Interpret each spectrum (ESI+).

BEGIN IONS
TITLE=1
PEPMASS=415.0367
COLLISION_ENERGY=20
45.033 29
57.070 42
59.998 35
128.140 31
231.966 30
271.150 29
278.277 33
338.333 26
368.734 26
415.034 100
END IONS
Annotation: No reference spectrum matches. Formula: undetermined. Low-mass fragments fit 57.070 C4H9+, 45.033 C2H5O+. The spectrum may be mixed. Retention 17.8 min.

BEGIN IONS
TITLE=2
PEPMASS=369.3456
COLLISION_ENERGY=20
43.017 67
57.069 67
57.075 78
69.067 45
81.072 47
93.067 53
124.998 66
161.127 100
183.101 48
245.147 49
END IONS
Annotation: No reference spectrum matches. Formula: undetermined. Low-mass fragments fit 57.069 C4H9+, 43.017 C2H3O+. Retention 17.9 min.

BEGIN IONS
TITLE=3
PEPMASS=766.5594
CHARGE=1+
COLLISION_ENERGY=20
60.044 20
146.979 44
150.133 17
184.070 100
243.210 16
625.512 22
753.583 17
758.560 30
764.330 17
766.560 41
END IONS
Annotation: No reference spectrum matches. Formula: undetermined. Low-mass fragments fit 60.044 C2H6NO+. Retention 17.9 min.

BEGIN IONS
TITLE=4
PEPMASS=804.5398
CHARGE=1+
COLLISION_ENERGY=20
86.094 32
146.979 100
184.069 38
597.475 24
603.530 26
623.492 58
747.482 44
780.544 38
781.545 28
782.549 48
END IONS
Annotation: Tentative composition C46H79NO8P+. This scan alone may not settle the call. Retention 17.9 min.

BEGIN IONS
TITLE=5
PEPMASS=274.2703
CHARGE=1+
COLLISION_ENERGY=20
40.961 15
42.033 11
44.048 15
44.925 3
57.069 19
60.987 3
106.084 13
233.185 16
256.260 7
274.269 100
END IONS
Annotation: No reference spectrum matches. Formula: undetermined. Neutral losses: H2O to 256.260. Low-mass fragments fit 57.069 C4H9+, 44.048 C2H6N+, 42.033 C2H4N+. Retention 17.9 min.

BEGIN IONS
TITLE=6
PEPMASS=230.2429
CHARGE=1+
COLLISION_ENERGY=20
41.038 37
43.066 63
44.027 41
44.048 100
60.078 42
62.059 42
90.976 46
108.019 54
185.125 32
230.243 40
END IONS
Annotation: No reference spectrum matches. Formula: undetermined. Retention 17.9 min.

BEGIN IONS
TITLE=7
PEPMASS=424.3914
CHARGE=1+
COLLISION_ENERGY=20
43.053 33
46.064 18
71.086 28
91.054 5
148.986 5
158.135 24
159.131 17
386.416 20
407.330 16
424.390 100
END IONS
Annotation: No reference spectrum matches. Formula: undetermined. Low-mass fragments fit 71.086 C5H11+, 46.064 C2H8N+, 43.053 C3H7+. Retention 17.9 min.

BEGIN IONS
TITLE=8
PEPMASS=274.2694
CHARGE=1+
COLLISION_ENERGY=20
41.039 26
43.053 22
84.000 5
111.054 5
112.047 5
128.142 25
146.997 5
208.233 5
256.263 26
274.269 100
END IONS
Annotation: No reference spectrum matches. Candidate ion formulas, none certain: C16H36NO2+ 0.31. Low-mass fragments fit 128.142 C8H18N+, 43.053 C3H7+, 41.039 C3H5+. Retention 17.9 min.

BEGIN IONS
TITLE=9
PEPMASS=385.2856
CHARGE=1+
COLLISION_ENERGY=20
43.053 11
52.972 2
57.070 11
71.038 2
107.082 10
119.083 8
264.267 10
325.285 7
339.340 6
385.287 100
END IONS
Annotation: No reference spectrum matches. Formula: undetermined. Low-mass fragments fit 57.070 C4H9+, 43.053 C3H7+. Retention 17.9 min.

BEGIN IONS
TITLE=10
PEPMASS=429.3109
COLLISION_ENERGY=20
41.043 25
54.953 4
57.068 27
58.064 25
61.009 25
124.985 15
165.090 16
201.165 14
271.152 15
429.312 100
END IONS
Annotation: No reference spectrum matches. Formula: undetermined. Low-mass fragments fit 58.064 C3H8N+, 57.068 C4H9+. Retention 17.9 min.

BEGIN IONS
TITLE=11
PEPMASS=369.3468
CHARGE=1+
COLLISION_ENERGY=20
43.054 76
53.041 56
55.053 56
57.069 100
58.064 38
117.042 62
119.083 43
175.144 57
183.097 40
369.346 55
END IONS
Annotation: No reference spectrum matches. Formula: undetermined. Low-mass fragments fit 58.064 C3H8N+, 57.069 C4H9+, 55.053 C4H7+, 43.054 C3H7+. Retention 17.9 min.

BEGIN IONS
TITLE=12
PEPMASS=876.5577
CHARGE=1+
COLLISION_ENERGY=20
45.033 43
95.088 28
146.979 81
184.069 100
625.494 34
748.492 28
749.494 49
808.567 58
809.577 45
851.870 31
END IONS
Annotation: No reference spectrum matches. Formula: undetermined. Low-mass fragments fit 45.033 C2H5O+. Retention 17.9 min.

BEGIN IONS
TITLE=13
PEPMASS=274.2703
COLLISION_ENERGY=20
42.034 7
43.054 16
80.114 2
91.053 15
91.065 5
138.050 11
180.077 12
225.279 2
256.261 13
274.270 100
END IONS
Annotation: Ion formula C16H36NO2+; adduct and structure open. This scan alone may not settle the call. Retention 17.9 min.

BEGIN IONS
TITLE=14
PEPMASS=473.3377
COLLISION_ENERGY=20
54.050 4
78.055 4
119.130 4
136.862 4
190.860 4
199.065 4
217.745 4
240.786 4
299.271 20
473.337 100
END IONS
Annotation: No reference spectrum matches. Formula: undetermined. Low-mass fragments fit 119.130 C4H15N4+, 78.055 C2H8NO2+. Retention 17.9 min.

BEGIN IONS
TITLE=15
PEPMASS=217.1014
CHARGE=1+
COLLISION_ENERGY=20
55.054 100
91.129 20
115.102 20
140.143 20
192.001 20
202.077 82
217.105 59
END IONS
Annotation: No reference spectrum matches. Formula: undetermined. Low-mass fragments fit 55.054 C4H7+. Retention 17.9 min.

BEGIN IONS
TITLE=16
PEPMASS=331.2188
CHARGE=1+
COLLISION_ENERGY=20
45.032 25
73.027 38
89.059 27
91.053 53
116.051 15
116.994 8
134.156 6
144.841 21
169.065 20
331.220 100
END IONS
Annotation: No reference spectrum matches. Candidate ion formulas, none certain: C16H31N2O5+ 0.59. If right, neutral C16H30N2O5, [M+H]+. If C16H31N2O5+: fragments: 169.065 C12H9O+, 116.994 C2HN2O4+, 116.051 C8H6N+, 91.053 C7H7+, 89.059 C4H9O2+, 73.027 C3H5O2+, 45.032 C2H5O+. Retention 17.9 min.

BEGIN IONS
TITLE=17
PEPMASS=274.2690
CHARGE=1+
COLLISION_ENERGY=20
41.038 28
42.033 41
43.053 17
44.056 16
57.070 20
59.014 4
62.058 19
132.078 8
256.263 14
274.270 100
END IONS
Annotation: Ion formula C16H36NO2+; adduct and structure open. This scan alone may not settle the call. Retention 17.9 min.
Annotated peaks: 274.270 C16H36NO2+ precursor; 256.263 C16H34NO+ (H2O lost); 57.070 C4H9+; 43.053 C3H7+; 41.038 C3H5+

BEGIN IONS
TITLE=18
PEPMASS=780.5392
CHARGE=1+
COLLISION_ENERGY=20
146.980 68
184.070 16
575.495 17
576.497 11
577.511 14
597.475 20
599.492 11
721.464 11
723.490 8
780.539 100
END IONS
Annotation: Ion formula C42H80NNaO8P+; adduct and structure open. Class: Glycerophospholipids. Retention 17.9 min.
Annotated peaks: 780.539 C42H80NNaO8P+ precursor; 723.490 C39H73NaO8P+ (C3H7N lost)

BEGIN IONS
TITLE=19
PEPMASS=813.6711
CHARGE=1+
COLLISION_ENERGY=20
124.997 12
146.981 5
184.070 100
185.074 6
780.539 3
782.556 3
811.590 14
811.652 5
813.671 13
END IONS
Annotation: Ion formula C47H94N2O6P+; adduct and structure open. Retention 17.9 min.

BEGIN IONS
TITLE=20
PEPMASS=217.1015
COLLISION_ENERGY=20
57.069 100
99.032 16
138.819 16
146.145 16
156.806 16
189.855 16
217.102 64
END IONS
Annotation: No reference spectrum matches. Candidate ion formulas, none certain: C17H13+ 0.11. Low-mass fragments fit 57.069 C4H9+. Retention 17.9 min.

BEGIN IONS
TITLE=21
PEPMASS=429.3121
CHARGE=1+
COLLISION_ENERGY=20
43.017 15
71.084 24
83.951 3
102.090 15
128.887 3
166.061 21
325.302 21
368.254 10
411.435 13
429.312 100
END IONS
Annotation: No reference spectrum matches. Formula: undetermined. Low-mass fragments fit 71.084 C5H11+, 43.017 C2H3O+. Retention 17.9 min.

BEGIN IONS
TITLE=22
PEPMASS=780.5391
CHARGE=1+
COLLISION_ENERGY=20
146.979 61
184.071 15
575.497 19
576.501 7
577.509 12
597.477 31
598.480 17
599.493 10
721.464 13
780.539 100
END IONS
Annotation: Ion formula C42H80NNaO8P+; adduct and structure open. Class: Glycerophospholipids. Retention 17.9 min.

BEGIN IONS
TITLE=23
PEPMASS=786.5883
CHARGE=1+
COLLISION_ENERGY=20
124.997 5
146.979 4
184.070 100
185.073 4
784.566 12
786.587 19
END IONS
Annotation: Tentative composition C44H85NO8P+. This scan alone may not settle the call. Retention 17.9 min.

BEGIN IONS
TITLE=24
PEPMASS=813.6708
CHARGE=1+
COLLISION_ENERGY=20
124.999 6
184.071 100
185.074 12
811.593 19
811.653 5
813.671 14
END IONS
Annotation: Likely the lipid SM 42:2;O2 (C47H93N2O6P, [M+H]+). Retention 17.9 min.
Annotated peaks: 813.671 C47H94N2O6P+ precursor; 184.071 C5H15NO4P+

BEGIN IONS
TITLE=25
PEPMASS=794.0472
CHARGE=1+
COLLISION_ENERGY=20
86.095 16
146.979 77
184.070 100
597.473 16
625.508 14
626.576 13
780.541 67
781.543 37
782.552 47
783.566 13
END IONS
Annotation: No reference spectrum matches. Formula: undetermined. Low-mass fragments fit 86.095 C5H12N+. Possible markers: 86.095 (leucine or isoleucine immonium). The spectrum may be mixed. Retention 17.9 min.

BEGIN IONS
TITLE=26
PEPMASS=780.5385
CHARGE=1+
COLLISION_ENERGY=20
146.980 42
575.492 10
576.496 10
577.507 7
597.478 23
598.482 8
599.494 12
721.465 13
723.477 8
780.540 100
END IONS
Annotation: A weak lead: PC 34:2, C42H80NO8P, [M+Na]+. This scan alone may not settle the call. Retention 17.9 min.
Annotated peaks: 780.540 C42H80NNaO8P+ precursor; 146.980 C2H5NaO4P+

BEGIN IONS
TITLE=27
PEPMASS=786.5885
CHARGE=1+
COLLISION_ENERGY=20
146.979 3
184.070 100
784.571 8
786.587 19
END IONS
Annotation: Ion formula C44H85NO8P+; adduct and structure open. Class: Glycerophospholipids. This scan alone may not settle the call. Retention 17.9 min.

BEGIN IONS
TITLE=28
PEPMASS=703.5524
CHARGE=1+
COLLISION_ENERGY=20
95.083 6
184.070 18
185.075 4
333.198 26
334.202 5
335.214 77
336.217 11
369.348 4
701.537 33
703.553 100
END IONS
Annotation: Ion C45H76NaO4+, likely [M+Na]+ of C45H76O4; structure open. This scan alone may not settle the call. Retention 17.9 min.
Annotated peaks: 703.553 C45H76NaO4+ precursor; 335.214 C18H32NaO4+; 333.198 C18H30NaO4+

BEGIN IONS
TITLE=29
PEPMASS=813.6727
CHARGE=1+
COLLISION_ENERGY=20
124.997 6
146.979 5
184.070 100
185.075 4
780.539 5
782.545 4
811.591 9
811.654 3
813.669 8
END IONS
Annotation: Likely the lipid SM 42:2;O2 (C47H93N2O6P, [M+H]+). Retention 17.9 min.
Annotated peaks: 184.070 C5H15NO4P+; 124.997 C4HN2O3+

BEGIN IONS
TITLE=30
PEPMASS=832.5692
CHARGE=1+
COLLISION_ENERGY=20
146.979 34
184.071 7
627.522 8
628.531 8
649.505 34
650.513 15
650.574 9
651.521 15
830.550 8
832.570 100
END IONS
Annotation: Tentative composition C46H84NNaO8P+. This scan alone may not settle the call. Retention 17.9 min.

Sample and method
Sample origin: Homo sapiens
Acquired on: Bruker TIMS tof MS
Preparation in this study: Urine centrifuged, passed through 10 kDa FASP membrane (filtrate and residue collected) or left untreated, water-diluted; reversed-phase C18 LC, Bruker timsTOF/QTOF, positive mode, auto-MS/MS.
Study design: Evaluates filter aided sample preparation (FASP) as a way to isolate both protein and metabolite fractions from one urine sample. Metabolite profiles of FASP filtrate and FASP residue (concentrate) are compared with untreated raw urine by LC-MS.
Sample metadata: material: urine; extract: untreated raw urine; factor: Metabolite peak Area; sample source: Urine
Title: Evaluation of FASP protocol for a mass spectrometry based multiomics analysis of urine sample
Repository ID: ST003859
